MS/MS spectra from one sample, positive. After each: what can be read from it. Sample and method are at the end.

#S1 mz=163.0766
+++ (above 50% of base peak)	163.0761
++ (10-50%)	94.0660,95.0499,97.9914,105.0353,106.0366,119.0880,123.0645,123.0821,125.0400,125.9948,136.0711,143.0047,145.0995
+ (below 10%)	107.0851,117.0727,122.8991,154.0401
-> Ion formula probably C10H11O2+. A better scan would help confirm this. Retention 2.3 min.

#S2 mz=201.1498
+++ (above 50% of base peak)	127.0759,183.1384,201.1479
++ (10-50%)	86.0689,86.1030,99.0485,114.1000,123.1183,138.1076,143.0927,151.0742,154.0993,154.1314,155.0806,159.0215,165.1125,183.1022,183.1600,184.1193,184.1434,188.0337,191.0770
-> Ion formula probably C11H21O3+. A better scan would help confirm this. Much of the strong signal is not assigned to this ion. Retention 2.3 min.

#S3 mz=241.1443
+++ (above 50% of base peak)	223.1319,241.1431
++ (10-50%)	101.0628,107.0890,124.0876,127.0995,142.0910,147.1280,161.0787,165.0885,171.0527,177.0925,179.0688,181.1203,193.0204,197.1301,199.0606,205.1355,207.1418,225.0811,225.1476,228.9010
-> Ion formula probably C13H21O4+. Much of the strong signal is not assigned to this ion. Retention 2.3 min.

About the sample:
Organism or sample type: Homo sapiens
MS platform: maXis
Study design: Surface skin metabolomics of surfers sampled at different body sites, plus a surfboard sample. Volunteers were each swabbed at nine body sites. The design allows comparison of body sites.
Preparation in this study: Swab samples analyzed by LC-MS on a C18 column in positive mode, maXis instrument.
Sample metadata: material: skin swab, head; method: C18 column, positive mode, maXis
Data set: Surferbiome London
Accession: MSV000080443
